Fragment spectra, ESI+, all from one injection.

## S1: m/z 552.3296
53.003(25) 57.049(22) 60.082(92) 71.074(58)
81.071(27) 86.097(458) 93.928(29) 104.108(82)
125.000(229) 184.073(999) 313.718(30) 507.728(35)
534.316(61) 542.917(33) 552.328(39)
Tentatively the lipid LPC 18:2;O2 (C26H50NO9P, [M+H]+). Estimated probability 0.88. Collision energy 27.5.
Peak formulas, by exact mass: 60.082 C3H10N+; 86.097 C5H12N+; 104.108 C5H14NO+; 125.000 C2H6O4P+; 184.073 C5H15NO4P+; 552.328 C26H51NO9P+ (precursor)

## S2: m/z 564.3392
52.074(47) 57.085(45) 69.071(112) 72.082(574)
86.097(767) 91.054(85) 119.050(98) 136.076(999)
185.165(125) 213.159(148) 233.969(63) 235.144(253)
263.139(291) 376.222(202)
Ion C28H46N5O7+, likely [M+H]+ of C28H45N5O7; structure open. Estimated probability 0.81. Collision energy 27.5.
Ranked candidates for C28H45N5O7 [M+H]+: CCC(C)C(NC(=O)C(NC(=O)C(NC(=O)C(N)Cc1ccc(O)cc1)C(C)C)C(C)C)C(=O)NC(C)C(=O)O (in silico) (0.09); CCC(C)C(NC(=O)C(NC(=O)C(N)Cc1ccc(O)cc1)C(C)C)C(=O)NC(C)C(=O)NC(C(=O)O)C(C)C (in silico) (0.03); something else (0.88)
Peak formulas, by exact mass: 69.071 C5H9+; 72.082 C4H10N+; 86.097 C5H12N+; 91.054 C7H7+; 119.050 C8H7O+; 136.076 C8H10NO+; 185.165 C10H21N2O+; 235.144 C13H19N2O2+; 263.139 C14H19N2O3+

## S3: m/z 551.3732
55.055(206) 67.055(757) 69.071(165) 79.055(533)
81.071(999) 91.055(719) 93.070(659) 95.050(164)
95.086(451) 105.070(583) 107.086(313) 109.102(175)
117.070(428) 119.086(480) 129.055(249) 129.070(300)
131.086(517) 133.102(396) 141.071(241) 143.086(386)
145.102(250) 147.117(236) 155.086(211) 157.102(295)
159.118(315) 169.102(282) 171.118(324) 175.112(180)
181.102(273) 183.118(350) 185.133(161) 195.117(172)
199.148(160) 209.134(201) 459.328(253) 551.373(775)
Best ion formula, uncertain: C35H51O5+. Estimated probability 0.63. Collision energy 27.5.
Peak formulas, by exact mass: 55.055 C4H7+; 67.055 C5H7+; 69.071 C5H9+; 79.055 C6H7+; 81.071 C6H9+; 91.055 C7H7+; 93.070 C7H9+; 95.050 C6H7O+; 95.086 C7H11+; 105.070 C8H9+; 107.086 C8H11+; 109.102 C8H13+; 117.070 C9H9+; 119.086 C9H11+; 129.055 C6H9O3+; 129.070 C10H9+; 131.086 C10H11+; 133.102 C10H13+; 141.071 C11H9+; 143.086 C11H11+; 145.102 C11H13+; 147.117 C11H15+; 155.086 C12H11+; 157.102 C12H13+; 159.118 C12H15+; 169.102 C13H13+; 171.118 C13H15+; 175.112 C12H15O+; 181.102 C14H13+; 183.118 C14H15+; 185.133 C14H17+; 195.117 C15H15+; 199.148 C15H19+; 209.134 C16H17+; 459.328 C32H43O2+ (C3H8O3 lost); 551.373 C35H51O5+ (precursor)

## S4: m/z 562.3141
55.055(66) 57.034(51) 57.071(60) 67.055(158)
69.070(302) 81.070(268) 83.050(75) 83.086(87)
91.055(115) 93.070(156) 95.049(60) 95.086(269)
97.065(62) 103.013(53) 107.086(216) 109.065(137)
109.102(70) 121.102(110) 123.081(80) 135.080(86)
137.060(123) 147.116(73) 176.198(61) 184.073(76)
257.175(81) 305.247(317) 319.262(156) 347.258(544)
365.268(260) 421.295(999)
Mass differences fit C2H8NO4P to 421.295. Fragments with one fitting formula: 135.080 C9H11O+, 123.081 C8H11O+, 109.102 C8H13+, 109.065 C7H9O+, 107.086 C8H11+, 97.065 C6H9O+, 95.086 C7H11+, 95.049 C6H7O+, 93.070 C7H9+, 91.055 C7H7+, 83.086 C6H11+, 83.050 C5H7O+, 81.070 C6H9+, 69.070 C5H9+. Collision energy 27.5.

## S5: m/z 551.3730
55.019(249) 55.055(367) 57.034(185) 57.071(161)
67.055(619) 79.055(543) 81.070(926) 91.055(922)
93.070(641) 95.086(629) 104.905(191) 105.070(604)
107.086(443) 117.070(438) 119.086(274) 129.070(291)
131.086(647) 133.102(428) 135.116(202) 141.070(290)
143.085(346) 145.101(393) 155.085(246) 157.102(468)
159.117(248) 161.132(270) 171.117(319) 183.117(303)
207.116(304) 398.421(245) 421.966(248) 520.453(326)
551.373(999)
Best ion formula, uncertain: C35H51O5+. Estimated probability 0.63. Collision energy 27.5.
Peak formulas, by exact mass: 55.019 C3H3O+; 55.055 C4H7+; 57.034 C3H5O+; 57.071 C4H9+; 67.055 C5H7+; 79.055 C6H7+; 81.070 C6H9+; 91.055 C7H7+; 93.070 C7H9+; 95.086 C7H11+; 105.070 C8H9+; 107.086 C8H11+; 117.070 C9H9+; 119.086 C9H11+; 129.070 C10H9+; 131.086 C10H11+; 133.102 C10H13+; 135.116 C10H15+; 141.070 C11H9+; 143.085 C11H11+; 145.101 C11H13+; 155.085 C12H11+; 157.102 C12H13+; 159.117 C12H15+; 161.132 C12H17+; 171.117 C13H15+; 183.117 C14H15+; 207.116 C16H15+; 551.373 C35H51O5+ (precursor)

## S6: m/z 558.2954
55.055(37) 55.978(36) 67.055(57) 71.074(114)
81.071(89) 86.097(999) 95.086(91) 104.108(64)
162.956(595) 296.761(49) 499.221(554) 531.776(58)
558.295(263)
Ion C26H50KNO7P+, likely [M+K]+ of C26H50NO7P; structure open. Estimated probability 0.73. Collision energy 27.5.
Peak formulas, by exact mass: 67.055 C5H7+; 81.071 C6H9+; 86.097 C5H12N+; 95.086 C7H11+; 104.108 C5H14NO+; 162.956 C2H5KO4P+; 558.295 C26H50KNO7P+ (precursor)

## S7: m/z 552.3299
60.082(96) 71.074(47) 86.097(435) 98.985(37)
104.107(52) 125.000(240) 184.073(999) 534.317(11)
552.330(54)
Tentatively the lipid LPC 18:2;O2 (C26H50NO9P, [M+H]+). Estimated probability 0.88. Collision energy 27.5.
Peak formulas, by exact mass: 60.082 C3H10N+; 86.097 C5H12N+; 104.107 C5H14NO+; 125.000 C2H6O4P+; 184.073 C5H15NO4P+; 552.330 C26H51NO9P+ (precursor)

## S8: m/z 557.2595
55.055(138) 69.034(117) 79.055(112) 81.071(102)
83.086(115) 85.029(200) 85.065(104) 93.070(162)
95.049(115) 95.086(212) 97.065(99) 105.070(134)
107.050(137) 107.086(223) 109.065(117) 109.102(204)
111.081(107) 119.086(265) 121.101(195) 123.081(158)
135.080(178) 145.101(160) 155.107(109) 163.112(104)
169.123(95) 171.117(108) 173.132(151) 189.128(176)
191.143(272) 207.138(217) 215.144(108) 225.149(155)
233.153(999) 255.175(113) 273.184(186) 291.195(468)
Best ion formula, uncertain: C27H41O12+. Estimated probability 0.82. Collision energy 27.5.
Peak formulas, by exact mass: 55.055 C4H7+; 69.034 C4H5O+; 79.055 C6H7+; 81.071 C6H9+; 83.086 C6H11+; 85.029 C4H5O2+; 85.065 C5H9O+; 93.070 C7H9+; 95.049 C6H7O+; 95.086 C7H11+; 97.065 C6H9O+; 105.070 C8H9+; 107.050 C7H7O+; 107.086 C8H11+; 109.065 C7H9O+; 109.102 C8H13+; 111.081 C7H11O+; 119.086 C9H11+; 121.101 C9H13+; 123.081 C8H11O+; 135.080 C9H11O+; 145.101 C11H13+; 155.107 C9H15O2+; 163.112 C11H15O+; 169.123 C10H17O2+; 171.117 C13H15+; 173.132 C13H17+; 189.128 C13H17O+; 191.143 C13H19O+; 207.138 C13H19O2+; 215.144 C15H19O+; 225.149 C13H21O3+; 233.153 C15H21O2+; 255.175 C18H23O+

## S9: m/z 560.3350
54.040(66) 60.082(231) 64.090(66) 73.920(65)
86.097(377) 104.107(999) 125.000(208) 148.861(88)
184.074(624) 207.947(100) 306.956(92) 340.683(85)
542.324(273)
Ion C28H51NO8P+, likely [M+H]+ of C28H50NO8P; structure open. Class: Glycerophospholipids. Estimated probability 0.96. Collision energy 27.5.
Peak formulas, by exact mass: 60.082 C3H10N+; 86.097 C5H12N+; 104.107 C5H14NO+; 125.000 C2H6O4P+; 184.074 C5H15NO4P+; 542.324 C28H49NO7P+ (H2O lost)

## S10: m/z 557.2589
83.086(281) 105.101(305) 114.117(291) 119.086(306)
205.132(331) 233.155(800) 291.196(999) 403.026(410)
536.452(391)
Best ion formula, uncertain: C27H41O12+. Estimated probability 0.68. Collision energy 27.5.
Peak formulas, by exact mass: 83.086 C6H11+; 119.086 C9H11+; 233.155 C15H21O2+; 291.196 C18H27O3+

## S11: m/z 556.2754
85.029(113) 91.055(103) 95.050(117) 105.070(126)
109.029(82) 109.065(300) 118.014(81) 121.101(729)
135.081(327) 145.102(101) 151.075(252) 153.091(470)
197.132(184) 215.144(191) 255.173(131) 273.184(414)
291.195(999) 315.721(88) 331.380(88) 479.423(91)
Fragments with one fitting formula: 145.102 C11H13+, 135.081 C9H11O+, 121.101 C9H13+, 109.065 C7H9O+, 109.029 C6H5O2+, 105.070 C8H9+, 95.050 C6H7O+, 91.055 C7H7+, 85.029 C4H5O2+. Collision energy 27.5.

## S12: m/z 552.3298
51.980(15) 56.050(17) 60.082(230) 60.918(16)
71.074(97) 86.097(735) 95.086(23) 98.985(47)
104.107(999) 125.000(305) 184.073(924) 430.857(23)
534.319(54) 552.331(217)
Tentatively the lipid LPC 18:2;O2 (C26H50NO9P, [M+H]+). Estimated probability 0.90. Collision energy 27.5.
Peak formulas, by exact mass: 60.082 C3H10N+; 86.097 C5H12N+; 98.985 H4O4P+; 104.107 C5H14NO+; 125.000 C2H6O4P+; 184.073 C5H15NO4P+; 534.319 C26H49NO8P+ (H2O lost); 552.331 C26H51NO9P+ (precursor)

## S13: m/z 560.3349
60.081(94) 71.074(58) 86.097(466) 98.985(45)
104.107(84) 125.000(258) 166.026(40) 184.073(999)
Ion C28H51NO8P+, likely [M+H]+ of C28H50NO8P; structure open. Class: Glycerophospholipids. Estimated probability 0.97. Collision energy 27.5.
Peak formulas, by exact mass: 60.081 C3H10N+; 86.097 C5H12N+; 98.985 H4O4P+; 104.107 C5H14NO+; 125.000 C2H6O4P+; 166.026 C4H9NO4P+; 184.073 C5H15NO4P+

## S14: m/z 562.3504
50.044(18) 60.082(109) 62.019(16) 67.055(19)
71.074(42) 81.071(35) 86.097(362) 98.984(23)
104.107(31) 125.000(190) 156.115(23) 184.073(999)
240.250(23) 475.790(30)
Probably PC 20:2, C28H52NO8P, as [M+H]+. Estimated probability 0.79. Collision energy 27.5.
Peak formulas, by exact mass: 60.082 C3H10N+; 86.097 C5H12N+; 125.000 C2H6O4P+; 184.073 C5H15NO4P+

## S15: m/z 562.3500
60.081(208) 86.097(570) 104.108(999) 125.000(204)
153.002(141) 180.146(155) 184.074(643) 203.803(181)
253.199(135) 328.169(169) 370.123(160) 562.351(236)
Probably PC 20:2, C28H52NO8P, as [M+H]+. Estimated probability 0.79. Collision energy 27.5.
Peak formulas, by exact mass: 60.081 C3H10N+; 86.097 C5H12N+; 104.108 C5H14NO+; 125.000 C2H6O4P+; 184.074 C5H15NO4P+; 328.169 C16H27NO4P+; 562.351 C28H53NO8P+ (precursor)

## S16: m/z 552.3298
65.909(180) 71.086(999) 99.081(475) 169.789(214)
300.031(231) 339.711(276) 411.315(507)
Fragments with one fitting formula: 99.081 C6H11O+, 71.086 C5H11+. Collision energy 27.5.

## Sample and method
Species named by the depositors: Physcomitrium patens
MS platform: Q Exactive
Dataset: Reference metabolome of Physcomitrium patens, several tissues, redundant spectra removed
